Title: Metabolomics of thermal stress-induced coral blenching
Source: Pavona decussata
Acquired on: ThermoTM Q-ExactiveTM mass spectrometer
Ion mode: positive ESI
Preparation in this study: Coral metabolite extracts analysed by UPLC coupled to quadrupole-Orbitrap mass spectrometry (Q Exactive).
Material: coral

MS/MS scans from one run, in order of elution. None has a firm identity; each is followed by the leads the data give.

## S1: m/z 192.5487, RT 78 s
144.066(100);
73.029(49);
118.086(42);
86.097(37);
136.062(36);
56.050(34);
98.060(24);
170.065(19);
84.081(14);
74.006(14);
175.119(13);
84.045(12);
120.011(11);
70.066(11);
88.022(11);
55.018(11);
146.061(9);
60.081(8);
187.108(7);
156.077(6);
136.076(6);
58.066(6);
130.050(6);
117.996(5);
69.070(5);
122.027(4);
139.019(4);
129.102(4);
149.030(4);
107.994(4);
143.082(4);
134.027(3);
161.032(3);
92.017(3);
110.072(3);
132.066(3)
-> No confident formula. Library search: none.

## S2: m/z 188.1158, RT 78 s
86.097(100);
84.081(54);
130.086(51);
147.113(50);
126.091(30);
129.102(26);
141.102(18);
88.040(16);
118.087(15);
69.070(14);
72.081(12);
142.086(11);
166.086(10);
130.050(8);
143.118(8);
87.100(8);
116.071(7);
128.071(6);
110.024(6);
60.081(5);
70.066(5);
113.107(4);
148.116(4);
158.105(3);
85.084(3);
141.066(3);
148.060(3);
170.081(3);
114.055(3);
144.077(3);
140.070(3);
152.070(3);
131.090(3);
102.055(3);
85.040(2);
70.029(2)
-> By mass alone: 147.113 C6H15N2O2+, 143.118 C7H15N2O+, 142.086 C7H12NO2+, 141.102 C7H13N2O+, 130.086 C6H12NO2+, 130.050 C5H8NO3+, 129.102 C6H13N2O+, 128.071 C6H10NO2+, 126.091 C7H12NO+, 118.087 C5H12NO2+, 116.071 C5H10NO2+, 86.097 C5H12N+, 84.081 C5H10N+, 72.081 C4H10N+, 69.070 C5H9+, 60.081 C3H10N+. Possible markers: 86.097 (leucine or isoleucine immonium), 84.081 (lysine or pipecolate immonium). No confident formula. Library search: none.

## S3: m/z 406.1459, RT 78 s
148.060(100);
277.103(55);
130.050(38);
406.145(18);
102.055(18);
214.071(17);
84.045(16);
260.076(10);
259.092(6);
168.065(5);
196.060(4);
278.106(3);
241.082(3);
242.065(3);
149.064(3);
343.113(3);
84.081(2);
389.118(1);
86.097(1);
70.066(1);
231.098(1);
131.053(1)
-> Tentatively H-gamma-Glu-gamma-Glu-Glu-OH, NC(CCC(=O)NC(CCC(=O)NC(CCC(=O)O)C(=O)O)C(=O)O)C(=O)O (C15H23N3O10, [M+H]+). (p = 0.56).
Annotated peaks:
- m/z 84.045 C4H6NO+
- m/z 102.055 C4H8NO2+
- m/z 130.050 C5H8NO3+
- m/z 148.060 C5H10NO4+
- m/z 168.065 C8H10NO3+
- m/z 214.071 C9H12NO5+
- m/z 259.092 C10H15N2O6+
- m/z 260.076 C10H14NO7+
- m/z 277.103 C10H17N2O7+
- m/z 406.145 precursor
Candidates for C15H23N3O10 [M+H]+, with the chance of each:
- H-gamma-Glu-gamma-Glu-Glu-OH, NC(CCC(=O)NC(CCC(=O)NC(CCC(=O)O)C(=O)O)C(=O)O)C(=O)O: 0.56
- H-Glu-Glu-Glu-OH, NC(CCC(=O)O)C(=O)NC(CCC(=O)O)C(=O)NC(CCC(=O)O)C(=O)O: 0.06
- NC(CCC(=O)NC(CCC(=O)O)C(=O)NC(CCC(=O)O)C(=O)O)C(=O)O: 0.05
- NC(CCC(=O)O)C(=O)NC(CCC(=O)NC(CCC(=O)O)C(=O)O)C(=O)O: 0.03
- something else: 0.30

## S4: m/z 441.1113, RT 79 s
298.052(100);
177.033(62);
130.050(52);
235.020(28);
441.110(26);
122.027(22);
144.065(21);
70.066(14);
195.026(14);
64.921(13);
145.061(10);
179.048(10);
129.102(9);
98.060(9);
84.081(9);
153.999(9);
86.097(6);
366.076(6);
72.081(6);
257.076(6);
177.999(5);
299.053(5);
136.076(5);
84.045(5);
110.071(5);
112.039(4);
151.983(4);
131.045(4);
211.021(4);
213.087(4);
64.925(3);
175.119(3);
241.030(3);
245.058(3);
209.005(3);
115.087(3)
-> By mass alone: 145.061 C5H9N2O3+, 144.065 C6H10NO3+, 130.050 C5H8NO3+, 129.102 C6H13N2O+, 98.060 C5H8NO+, 86.097 C5H12N+, 84.081 C5H10N+, 72.081 C4H10N+, 70.066 C4H8N+. No confident formula. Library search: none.

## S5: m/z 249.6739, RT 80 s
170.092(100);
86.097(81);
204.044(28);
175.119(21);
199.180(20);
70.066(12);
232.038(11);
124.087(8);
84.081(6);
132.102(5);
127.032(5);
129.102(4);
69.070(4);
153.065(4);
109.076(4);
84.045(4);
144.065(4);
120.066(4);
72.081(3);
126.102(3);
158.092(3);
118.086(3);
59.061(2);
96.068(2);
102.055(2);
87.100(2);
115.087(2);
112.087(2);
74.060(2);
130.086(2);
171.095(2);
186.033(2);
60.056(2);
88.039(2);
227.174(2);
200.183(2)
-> No confident formula. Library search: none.

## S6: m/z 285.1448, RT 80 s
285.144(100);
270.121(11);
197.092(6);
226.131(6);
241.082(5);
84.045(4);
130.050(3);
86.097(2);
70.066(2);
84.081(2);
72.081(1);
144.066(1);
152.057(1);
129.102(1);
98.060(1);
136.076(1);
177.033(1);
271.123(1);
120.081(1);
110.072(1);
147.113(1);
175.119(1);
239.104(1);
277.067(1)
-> Likely Palythene, CC=CNC1=C(OC)C(=NCC(=O)O)CC(O)(CO)C1 (C13H20N2O5, [M+H]+). (p = 0.83).
Annotated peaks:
- m/z 70.066 C4H8N+
- m/z 72.081 C4H10N+
- m/z 84.045 C4H6NO+
- m/z 84.081 C5H10N+
- m/z 86.097 C5H12N+
- m/z 98.060 C5H8NO+
- m/z 120.081 C8H10N+
- m/z 129.102 C6H13N2O+
- m/z 130.050 C5H8NO3+
- m/z 136.076 C8H10NO+
- m/z 144.066 C6H10NO3+
- m/z 147.113 C6H15N2O2+
- m/z 197.092 C9H13N2O3+
- m/z 226.131 C11H18N2O3+•
- m/z 239.104 C11H15N2O4+
- m/z 241.082 C10H13N2O5+
- m/z 270.121 C12H18N2O5+•
- m/z 285.144 precursor

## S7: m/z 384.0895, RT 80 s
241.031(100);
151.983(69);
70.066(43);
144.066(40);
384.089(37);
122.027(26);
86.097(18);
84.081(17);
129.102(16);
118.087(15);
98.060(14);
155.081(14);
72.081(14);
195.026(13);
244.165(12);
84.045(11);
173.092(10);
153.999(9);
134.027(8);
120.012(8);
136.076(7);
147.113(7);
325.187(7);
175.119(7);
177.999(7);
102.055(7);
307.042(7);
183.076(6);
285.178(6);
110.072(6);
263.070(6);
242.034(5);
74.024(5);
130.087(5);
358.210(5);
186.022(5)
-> Likely formula C12H21N3O7S2 ([M+H]+, ion C12H22N3O7S2+). This scan alone may not settle the call. (p = 0.75).
Annotated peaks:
- m/z 70.066 C4H8N+
- m/z 72.081 C4H10N+
- m/z 74.024 C2H4NO2+
- m/z 84.045 C4H6NO+
- m/z 84.081 C5H10N+
- m/z 86.097 C5H12N+
- m/z 98.060 C5H8NO+
- m/z 102.055 C4H8NO2+
- m/z 110.072 C5H8N3+
- m/z 118.087 C5H12NO2+
- m/z 120.012 C3H6NO2S+
- m/z 122.027 C3H8NO2S+
- m/z 129.102 C6H13N2O+
- m/z 130.087 C6H12NO2+
- m/z 134.027 C4H8NO2S+
- m/z 136.076 C8H10NO+
- m/z 144.066 C6H10NO3+
- m/z 147.113 C6H15N2O2+
- m/z 155.081 C7H11N2O2+
- m/z 173.092 C7H13N2O3+
- m/z 183.076 C8H11N2O3+
- m/z 186.022 C7H8NO3S+
- m/z 241.031 C6H13N2O4S2+
- m/z 244.165 C11H22N3O3+
- m/z 263.070 C9H15N2O5S+
- m/z 307.042 C10H15N2O5S2+
- m/z 384.089 precursor
Candidates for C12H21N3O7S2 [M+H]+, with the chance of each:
- CNC(CCC(=O)NC(CSSCC(N)C(=O)O)C(=O)O)C(=O)O (in silico): 0.12
- something else: 0.88

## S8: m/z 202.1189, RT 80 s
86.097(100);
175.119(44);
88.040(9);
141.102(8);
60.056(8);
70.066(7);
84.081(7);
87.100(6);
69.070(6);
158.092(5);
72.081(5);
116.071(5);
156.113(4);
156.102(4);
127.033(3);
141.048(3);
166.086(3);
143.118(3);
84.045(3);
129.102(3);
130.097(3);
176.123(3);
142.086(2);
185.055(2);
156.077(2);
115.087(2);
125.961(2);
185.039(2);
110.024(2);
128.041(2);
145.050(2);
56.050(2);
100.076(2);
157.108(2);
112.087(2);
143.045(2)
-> By mass alone: 158.092 C6H12N3O2+, 141.102 C7H13N2O+, 88.040 C3H6NO2+, 86.097 C5H12N+, 84.081 C5H10N+, 72.081 C4H10N+, 70.066 C4H8N+, 69.070 C5H9+. Possible markers: 86.097 (leucine or isoleucine immonium). No confident formula. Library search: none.

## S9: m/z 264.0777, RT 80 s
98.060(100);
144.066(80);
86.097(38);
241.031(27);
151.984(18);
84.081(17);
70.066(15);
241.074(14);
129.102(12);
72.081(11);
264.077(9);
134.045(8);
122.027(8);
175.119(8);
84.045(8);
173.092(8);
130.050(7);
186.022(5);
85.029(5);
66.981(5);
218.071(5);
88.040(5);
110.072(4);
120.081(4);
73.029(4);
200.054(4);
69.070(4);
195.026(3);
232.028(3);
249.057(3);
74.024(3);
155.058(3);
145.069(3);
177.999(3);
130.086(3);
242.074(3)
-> By mass alone: 173.092 C7H13N2O3+, 129.102 C6H13N2O+, 98.060 C5H8NO+, 84.081 C5H10N+, 84.045 C4H6NO+, 72.081 C4H10N+, 70.066 C4H8N+. Possible markers: 84.081 (lysine or pipecolate immonium), 70.066 (proline immonium). No confident formula. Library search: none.

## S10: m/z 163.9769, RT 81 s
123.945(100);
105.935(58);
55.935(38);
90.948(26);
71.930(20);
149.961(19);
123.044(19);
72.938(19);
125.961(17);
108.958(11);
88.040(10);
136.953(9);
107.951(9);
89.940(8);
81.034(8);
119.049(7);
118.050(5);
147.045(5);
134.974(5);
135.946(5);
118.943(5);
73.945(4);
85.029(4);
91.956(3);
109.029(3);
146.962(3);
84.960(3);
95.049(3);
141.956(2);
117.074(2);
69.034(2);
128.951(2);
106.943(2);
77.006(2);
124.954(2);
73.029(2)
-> Reads as inorganic or metal-containing ion. (p = 0.80)

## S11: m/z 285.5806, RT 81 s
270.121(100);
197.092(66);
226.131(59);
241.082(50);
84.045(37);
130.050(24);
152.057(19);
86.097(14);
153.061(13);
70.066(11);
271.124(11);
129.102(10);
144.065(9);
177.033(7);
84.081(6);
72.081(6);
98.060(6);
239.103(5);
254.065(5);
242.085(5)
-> By mass alone: 84.081 C5H10N+, 84.045 C4H6NO+, 72.081 C4H10N+, 70.066 C4H8N+. Possible markers: 84.045 (glutamate or glutamine fragment). No confident formula. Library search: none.

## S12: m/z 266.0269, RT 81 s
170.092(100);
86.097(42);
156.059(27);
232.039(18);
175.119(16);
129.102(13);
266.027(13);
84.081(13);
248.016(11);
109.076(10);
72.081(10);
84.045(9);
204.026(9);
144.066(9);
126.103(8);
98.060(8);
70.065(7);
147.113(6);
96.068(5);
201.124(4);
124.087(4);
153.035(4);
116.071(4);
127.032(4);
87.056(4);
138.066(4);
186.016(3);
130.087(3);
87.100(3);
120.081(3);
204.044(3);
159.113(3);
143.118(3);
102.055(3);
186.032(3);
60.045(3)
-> Mass differences fit H2O to 248.016, H2S to 232.039. By mass alone: 98.060 C5H8NO+, 84.045 C4H6NO+. Tentative formulas, best first: C7H12N3O4S2+ (83% of fragment height). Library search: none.

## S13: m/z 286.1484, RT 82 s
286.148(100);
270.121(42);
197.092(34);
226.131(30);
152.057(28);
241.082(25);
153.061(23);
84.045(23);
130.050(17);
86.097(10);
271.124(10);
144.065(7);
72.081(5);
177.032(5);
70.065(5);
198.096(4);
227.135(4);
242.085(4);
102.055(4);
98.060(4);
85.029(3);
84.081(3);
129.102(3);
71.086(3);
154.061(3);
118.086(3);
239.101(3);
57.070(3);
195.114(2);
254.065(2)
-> By mass alone: 144.065 C6H10NO3+, 130.050 C5H8NO3+, 118.086 C5H12NO2+, 102.055 C4H8NO2+, 98.060 C5H8NO+, 86.097 C5H12N+, 85.029 C4H5O2+, 84.081 C5H10N+, 84.045 C4H6NO+, 72.081 C4H10N+, 71.086 C5H11+, 70.065 C4H8N+, 57.070 C4H9+. Possible markers: 86.097 (leucine or isoleucine immonium), 84.045 (glutamate or glutamine fragment). No confident formula. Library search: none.

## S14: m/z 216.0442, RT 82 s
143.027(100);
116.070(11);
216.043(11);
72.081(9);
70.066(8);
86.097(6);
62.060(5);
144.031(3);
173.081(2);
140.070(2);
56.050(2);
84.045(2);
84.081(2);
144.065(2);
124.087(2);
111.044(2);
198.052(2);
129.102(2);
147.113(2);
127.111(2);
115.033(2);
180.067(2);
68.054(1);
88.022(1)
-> Ion formula probably C7H10N3O3S+. (p = 0.79).
Annotated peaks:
- m/z 70.066 C4H8N+
- m/z 72.081 C4H10N+
- m/z 116.070 C5H10NO2+
- m/z 143.027 C5H7N2OS+
- m/z 216.043 precursor

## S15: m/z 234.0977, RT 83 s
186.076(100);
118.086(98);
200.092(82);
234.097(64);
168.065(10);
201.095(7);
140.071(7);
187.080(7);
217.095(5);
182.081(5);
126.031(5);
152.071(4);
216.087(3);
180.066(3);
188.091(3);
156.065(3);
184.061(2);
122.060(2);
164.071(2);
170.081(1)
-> Ion formula C9H16NO6+; adduct and structure open. This scan alone may not settle the call. (p = 0.91).
Annotated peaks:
- m/z 118.086 C5H12NO2+
- m/z 140.071 C7H10NO2+
- m/z 152.071 C8H10NO2+
- m/z 168.065 C8H10NO3+
- m/z 186.076 C8H12NO4+
- m/z 234.097 precursor

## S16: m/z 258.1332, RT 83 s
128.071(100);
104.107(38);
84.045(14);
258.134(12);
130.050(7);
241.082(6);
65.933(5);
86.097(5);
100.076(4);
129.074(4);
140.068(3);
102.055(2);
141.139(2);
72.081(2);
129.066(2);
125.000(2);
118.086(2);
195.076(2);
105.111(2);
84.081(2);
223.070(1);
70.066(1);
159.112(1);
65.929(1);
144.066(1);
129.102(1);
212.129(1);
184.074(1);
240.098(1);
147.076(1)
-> Ion formula probably C12H20NO5+. (p = 0.79).
Annotated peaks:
- m/z 84.045 C4H6NO+
- m/z 86.097 C5H12N+
- m/z 100.076 C5H10NO+
- m/z 104.107 C5H14NO+
- m/z 128.071 C6H10NO2+
- m/z 130.050 C5H8NO3+
- m/z 258.134 precursor
